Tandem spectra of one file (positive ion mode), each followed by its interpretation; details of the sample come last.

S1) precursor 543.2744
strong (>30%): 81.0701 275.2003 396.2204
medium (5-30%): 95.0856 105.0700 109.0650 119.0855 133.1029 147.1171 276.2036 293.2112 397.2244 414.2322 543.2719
Losses from the precursor: C5H7NO3 to 414.2322. Low-mass fragments fit 147.1171 C11H15+, 119.0855 C9H11+, 109.0650 C7H9O+, 105.0700 C8H9+, 95.0856 C7H11+, 81.0701 C6H9+. Formula: undetermined. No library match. Eluted at 236 s.

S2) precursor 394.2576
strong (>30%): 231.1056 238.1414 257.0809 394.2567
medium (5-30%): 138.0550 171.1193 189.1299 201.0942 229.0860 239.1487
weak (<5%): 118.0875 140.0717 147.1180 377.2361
Best ion formula, uncertain: C20H37NNaO5+. This ion alone may not settle the call. Eluted at 238 s.

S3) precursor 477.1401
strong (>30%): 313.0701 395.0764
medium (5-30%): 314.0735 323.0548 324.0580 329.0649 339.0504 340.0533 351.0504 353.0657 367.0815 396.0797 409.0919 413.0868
Best ion formula, uncertain: C23H25O11+. Eluted at 243 s.
Peaks:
- 313.0701 = C17H13O6+
- 329.0649 = C17H13O7+
- 367.0815 = C20H15O7+
- 395.0764 = C21H15O8+ (loss of C2H10O3)
- 409.0919 = C22H17O8+ (loss of CH8O3)
- 413.0868 = C21H17O9+ (loss of C2H8O2)

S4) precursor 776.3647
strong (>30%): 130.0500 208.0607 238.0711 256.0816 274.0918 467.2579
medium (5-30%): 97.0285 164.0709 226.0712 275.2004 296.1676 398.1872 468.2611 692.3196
Low-mass fragments fit 130.0500 C5H8NO3+, 97.0285 C5H5O2+. Formula: undetermined. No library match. Eluted at 254 s.

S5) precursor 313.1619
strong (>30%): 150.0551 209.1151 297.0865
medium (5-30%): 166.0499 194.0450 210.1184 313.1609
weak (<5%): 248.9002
Best ion formula, uncertain: C14H26NaO6+. This ion alone may not settle the call. Eluted at 259 s.
Peaks:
- 209.1151 = C10H18NaO3+
- 313.1609 = precursor

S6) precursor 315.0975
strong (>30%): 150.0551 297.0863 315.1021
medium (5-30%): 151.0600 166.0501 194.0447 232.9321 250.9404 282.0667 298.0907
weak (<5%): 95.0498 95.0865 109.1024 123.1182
Losses from the precursor: H2O to 297.0863. Ranked ion formulas (unconfirmed): C16H15N2O5+ 0.97. If right, neutral C16H14N2O5, [M+H]+. Assuming C16H15N2O5+: fragment formulas: 297.0863 C16H13N2O4+, 194.0447 C9H8NO4+, 166.0501 C8H8NO3+, 150.0551 C8H8NO2+, 95.0498 C6H7O+. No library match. Eluted at 261 s.

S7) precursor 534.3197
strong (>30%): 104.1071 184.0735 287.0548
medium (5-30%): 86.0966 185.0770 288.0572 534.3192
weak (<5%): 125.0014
Likely the lipid PC 18:2 (C26H48NO8P, [M+H]+). This scan alone may not settle the call. Eluted at 262 s.
Peaks:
- 86.0966 = C5H12N+
- 104.1071 = C5H14NO+
- 184.0735 = C5H15NO4P+
- 534.3192 = precursor

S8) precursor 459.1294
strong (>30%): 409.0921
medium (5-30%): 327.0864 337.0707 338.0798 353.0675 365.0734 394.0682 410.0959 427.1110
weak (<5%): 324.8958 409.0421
Best ion formula, uncertain: C23H23O10+. Eluted at 264 s.
Peaks:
- 327.0864 = C18H15O6+
- 337.0707 = C19H13O6+
- 409.0921 = C22H17O8+ (loss of CH6O2)

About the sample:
Organism: Zea mays
Acquired on: Q-Exactive
Preparation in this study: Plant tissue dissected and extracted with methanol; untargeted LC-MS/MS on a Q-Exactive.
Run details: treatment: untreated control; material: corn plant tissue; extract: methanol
Dataset: Corn-Bacillus Interaction V
Keywords: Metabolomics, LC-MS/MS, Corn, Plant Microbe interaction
